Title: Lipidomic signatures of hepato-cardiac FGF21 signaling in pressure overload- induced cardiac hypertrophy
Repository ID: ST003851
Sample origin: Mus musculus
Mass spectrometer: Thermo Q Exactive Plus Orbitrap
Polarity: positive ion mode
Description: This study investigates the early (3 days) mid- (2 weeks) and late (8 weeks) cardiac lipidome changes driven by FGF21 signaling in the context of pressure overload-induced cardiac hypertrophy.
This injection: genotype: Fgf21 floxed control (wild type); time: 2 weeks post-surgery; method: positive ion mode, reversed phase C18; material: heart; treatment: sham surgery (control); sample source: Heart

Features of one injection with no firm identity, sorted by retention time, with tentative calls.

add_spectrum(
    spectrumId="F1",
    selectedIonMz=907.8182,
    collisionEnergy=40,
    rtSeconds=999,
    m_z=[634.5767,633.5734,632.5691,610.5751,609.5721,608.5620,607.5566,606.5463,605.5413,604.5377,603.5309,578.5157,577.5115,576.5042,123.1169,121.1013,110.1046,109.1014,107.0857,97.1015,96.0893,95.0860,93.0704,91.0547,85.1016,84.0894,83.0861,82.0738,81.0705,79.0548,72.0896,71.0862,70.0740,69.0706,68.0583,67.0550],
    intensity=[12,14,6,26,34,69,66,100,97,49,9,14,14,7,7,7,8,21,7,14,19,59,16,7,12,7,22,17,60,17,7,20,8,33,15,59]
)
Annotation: Fragments with one fitting formula: 123.1169 C9H15+, 121.1013 C9H13+, 109.1014 C8H13+, 107.0857 C8H11+, 97.1015 C7H13+, 95.0860 C7H11+, 93.0704 C7H9+, 91.0547 C7H7+, 85.1016 C6H13+, 83.0861 C6H11+, 81.0705 C6H9+, 79.0548 C6H7+, 71.0862 C5H11+, 69.0706 C5H9+, 67.0550 C5H7+. The spectrum may be mixed.

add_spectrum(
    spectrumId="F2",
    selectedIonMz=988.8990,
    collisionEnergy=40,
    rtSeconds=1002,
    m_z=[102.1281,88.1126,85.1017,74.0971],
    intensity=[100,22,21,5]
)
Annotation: Fragments with one fitting formula: 102.1281 C6H16N+, 88.1126 C5H14N+, 85.1017 C6H13+. The spectrum may be mixed.

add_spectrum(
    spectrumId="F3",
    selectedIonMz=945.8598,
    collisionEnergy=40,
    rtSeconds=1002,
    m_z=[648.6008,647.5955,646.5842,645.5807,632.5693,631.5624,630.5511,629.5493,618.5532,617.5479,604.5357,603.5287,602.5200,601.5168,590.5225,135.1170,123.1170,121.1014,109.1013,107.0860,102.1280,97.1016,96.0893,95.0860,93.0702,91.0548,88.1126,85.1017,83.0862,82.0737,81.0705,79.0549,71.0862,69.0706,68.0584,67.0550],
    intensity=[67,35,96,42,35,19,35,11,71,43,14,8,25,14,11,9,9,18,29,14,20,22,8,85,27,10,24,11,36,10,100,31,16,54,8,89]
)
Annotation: Fragments with one fitting formula: 135.1170 C10H15+, 123.1170 C9H15+, 121.1014 C9H13+, 109.1013 C8H13+, 107.0860 C8H11+, 102.1280 C6H16N+, 97.1016 C7H13+, 95.0860 C7H11+, 93.0702 C7H9+, 91.0548 C7H7+, 88.1126 C5H14N+, 85.1017 C6H13+, 83.0862 C6H11+, 81.0705 C6H9+, 79.0549 C6H7+, 71.0862 C5H11+, 69.0706 C5H9+, 67.0550 C5H7+.

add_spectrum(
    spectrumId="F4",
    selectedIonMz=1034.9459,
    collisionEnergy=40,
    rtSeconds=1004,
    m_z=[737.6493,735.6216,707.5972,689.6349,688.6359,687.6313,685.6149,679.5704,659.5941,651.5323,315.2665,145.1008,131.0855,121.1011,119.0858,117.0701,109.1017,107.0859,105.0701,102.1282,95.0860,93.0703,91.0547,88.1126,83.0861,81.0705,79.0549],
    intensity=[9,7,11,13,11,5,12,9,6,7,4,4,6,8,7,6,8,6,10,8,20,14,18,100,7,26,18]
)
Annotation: Fragments with one fitting formula: 131.0855 C10H11+, 121.1011 C9H13+, 119.0858 C9H11+, 117.0701 C9H9+, 109.1017 C8H13+, 107.0859 C8H11+, 105.0701 C8H9+, 102.1282 C6H16N+, 95.0860 C7H11+, 93.0703 C7H9+, 91.0547 C7H7+, 88.1126 C5H14N+, 83.0861 C6H11+, 81.0705 C6H9+, 79.0549 C6H7+. The spectrum may be mixed.

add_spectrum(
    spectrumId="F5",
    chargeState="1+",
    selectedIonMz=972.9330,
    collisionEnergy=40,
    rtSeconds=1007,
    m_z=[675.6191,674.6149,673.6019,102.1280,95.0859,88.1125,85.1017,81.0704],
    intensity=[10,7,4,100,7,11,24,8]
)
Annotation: Fragments with one fitting formula: 102.1280 C6H16N+, 95.0859 C7H11+, 88.1125 C5H14N+, 85.1017 C6H13+, 81.0704 C6H9+.

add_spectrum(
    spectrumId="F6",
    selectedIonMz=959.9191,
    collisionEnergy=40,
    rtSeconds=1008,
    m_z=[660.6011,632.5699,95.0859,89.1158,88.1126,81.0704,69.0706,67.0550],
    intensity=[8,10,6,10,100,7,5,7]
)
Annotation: Fragments with one fitting formula: 95.0859 C7H11+, 88.1126 C5H14N+, 81.0704 C6H9+, 67.0550 C5H7+.

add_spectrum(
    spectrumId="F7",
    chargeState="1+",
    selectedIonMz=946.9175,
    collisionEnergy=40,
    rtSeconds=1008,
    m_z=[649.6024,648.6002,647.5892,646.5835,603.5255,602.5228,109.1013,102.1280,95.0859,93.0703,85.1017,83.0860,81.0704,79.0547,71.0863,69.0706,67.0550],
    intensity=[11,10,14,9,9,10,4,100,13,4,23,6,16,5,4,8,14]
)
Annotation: Fragments with one fitting formula: 102.1280 C6H16N+, 95.0859 C7H11+, 85.1017 C6H13+, 83.0860 C6H11+, 81.0704 C6H9+, 69.0706 C5H9+, 67.0550 C5H7+. The spectrum may be mixed.

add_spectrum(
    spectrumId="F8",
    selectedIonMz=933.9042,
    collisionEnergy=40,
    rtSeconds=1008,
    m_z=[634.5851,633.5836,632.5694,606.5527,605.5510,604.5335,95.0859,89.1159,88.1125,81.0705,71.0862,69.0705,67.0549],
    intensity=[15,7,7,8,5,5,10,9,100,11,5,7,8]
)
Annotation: Fragments with one fitting formula: 95.0859 C7H11+, 88.1125 C5H14N+, 81.0705 C6H9+, 71.0862 C5H11+, 69.0705 C5H9+, 67.0549 C5H7+.

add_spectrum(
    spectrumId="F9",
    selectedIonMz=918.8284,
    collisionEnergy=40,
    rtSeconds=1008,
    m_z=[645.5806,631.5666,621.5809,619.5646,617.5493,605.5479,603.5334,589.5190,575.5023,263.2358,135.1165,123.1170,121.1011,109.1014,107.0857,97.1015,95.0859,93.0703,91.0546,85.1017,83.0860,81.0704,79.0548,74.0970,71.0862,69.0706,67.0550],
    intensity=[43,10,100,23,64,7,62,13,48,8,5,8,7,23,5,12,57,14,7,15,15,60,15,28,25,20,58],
    annotation=["C42H77O4+","C41H75O4+","C40H77O4+","C40H75O4+","C40H73O4+","","C39H71O4+","C38H69O4+","C37H67O4+","","C10H15+","C9H15+","C9H13+","C8H13+","C8H11+","C7H13+","C7H11+","C7H9+","C7H7+","C6H13+","C6H11+","C6H9+","C6H7+","C4H12N+","C5H11+","C5H9+","C5H7+"]
)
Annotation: Best ion formula, uncertain: C61H108NO4+. Another ion of the same compound would help confirm this. The spectrum may be mixed.

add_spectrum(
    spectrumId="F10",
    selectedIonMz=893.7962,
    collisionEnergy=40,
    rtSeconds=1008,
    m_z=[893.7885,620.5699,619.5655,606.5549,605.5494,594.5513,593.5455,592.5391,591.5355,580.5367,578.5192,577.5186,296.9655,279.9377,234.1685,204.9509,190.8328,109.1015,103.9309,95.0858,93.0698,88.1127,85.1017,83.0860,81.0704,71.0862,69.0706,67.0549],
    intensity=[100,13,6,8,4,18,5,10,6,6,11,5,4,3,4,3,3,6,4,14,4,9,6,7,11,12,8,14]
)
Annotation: Fragments with one fitting formula: 109.1015 C8H13+, 95.0858 C7H11+, 93.0698 C7H9+, 88.1127 C5H14N+, 85.1017 C6H13+, 83.0860 C6H11+, 81.0704 C6H9+, 71.0862 C5H11+, 69.0706 C5H9+, 67.0549 C5H7+. The spectrum may be mixed.

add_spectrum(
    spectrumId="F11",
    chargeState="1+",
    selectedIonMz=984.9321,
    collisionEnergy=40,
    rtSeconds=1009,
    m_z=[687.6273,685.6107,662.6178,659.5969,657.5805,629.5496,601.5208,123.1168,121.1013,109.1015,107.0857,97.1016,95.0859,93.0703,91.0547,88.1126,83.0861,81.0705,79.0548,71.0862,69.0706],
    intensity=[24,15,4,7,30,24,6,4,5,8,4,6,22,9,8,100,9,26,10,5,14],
    annotation=["C45H83O4+","","","C43H79O4+","C43H77O4+","C41H73O4+","C39H69O4+","C9H15+","C9H13+","C8H13+","C8H11+","C7H13+","C7H11+","C7H9+","C7H7+","C5H14N+","C6H11+","C6H9+","C6H7+","C5H11+","C5H9+"]
)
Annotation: Best ion formula, uncertain: C64H122NO5+. Another ion of the same compound would help confirm this.

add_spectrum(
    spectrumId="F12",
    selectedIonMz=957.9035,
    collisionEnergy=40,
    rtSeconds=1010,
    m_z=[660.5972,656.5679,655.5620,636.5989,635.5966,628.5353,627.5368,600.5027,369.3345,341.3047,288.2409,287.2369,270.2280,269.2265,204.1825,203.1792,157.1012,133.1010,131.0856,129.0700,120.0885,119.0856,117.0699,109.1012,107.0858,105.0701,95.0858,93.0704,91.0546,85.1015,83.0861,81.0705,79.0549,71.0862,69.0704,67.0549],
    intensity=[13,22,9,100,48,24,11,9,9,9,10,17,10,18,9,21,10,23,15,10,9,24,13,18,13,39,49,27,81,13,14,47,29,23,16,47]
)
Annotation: Fragments with one fitting formula: 157.1012 C12H13+, 133.1010 C10H13+, 131.0856 C10H11+, 129.0700 C10H9+, 119.0856 C9H11+, 117.0699 C9H9+, 109.1012 C8H13+, 107.0858 C8H11+, 105.0701 C8H9+, 95.0858 C7H11+, 93.0704 C7H9+, 91.0546 C7H7+, 85.1015 C6H13+, 83.0861 C6H11+, 81.0705 C6H9+, 79.0549 C6H7+, 71.0862 C5H11+, 69.0704 C5H9+, 67.0549 C5H7+.

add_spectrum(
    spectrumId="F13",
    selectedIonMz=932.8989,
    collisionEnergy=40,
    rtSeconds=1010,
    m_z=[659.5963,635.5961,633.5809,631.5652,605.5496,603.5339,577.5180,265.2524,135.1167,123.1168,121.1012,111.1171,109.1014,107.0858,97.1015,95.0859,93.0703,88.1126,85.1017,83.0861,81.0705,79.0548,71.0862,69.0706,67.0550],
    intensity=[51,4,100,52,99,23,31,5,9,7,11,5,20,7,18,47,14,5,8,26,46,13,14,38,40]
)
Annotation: Fragments with one fitting formula: 135.1167 C10H15+, 123.1168 C9H15+, 121.1012 C9H13+, 111.1171 C8H15+, 109.1014 C8H13+, 107.0858 C8H11+, 97.1015 C7H13+, 95.0859 C7H11+, 93.0703 C7H9+, 85.1017 C6H13+, 83.0861 C6H11+, 81.0705 C6H9+, 79.0548 C6H7+, 71.0862 C5H11+, 69.0706 C5H9+, 67.0550 C5H7+. The spectrum may be mixed.

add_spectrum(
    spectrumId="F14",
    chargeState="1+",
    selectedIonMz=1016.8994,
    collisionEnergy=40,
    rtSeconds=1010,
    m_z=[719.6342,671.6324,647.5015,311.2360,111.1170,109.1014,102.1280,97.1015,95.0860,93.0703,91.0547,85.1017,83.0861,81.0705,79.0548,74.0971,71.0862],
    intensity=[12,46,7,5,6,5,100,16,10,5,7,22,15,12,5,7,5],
    annotation=["C49H83O3+","C45H83O3+","C43H67O4+","","C8H15+","C8H13+","C6H16N+","C7H13+","C7H11+","C7H9+","C7H7+","C6H13+","C6H11+","C6H9+","C6H7+","C4H12N+","C5H11+"]
)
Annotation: Best ion formula, uncertain: C67H118NO5+. Another ion of the same compound would help confirm this.

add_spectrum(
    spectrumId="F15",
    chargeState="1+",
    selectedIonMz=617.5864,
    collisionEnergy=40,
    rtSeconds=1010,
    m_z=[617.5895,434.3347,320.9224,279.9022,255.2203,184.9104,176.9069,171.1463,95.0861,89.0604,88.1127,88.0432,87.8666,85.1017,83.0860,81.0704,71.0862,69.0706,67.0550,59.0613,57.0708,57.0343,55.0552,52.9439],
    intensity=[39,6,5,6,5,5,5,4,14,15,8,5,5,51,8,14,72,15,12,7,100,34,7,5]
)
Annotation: Ranked ion formulas (unconfirmed): C41H77O3+, score 0.89. If right, neutral C41H76O3, [M+H]+. Under C41H77O3+: peaks explained: 95.0861 C7H11+, 85.1017 C6H13+, 83.0860 C6H11+, 81.0704 C6H9+, 71.0862 C5H11+, 69.0706 C5H9+, 67.0550 C5H7+, 57.0708 C4H9+, 57.0343 C3H5O+, 55.0552 C4H7+.
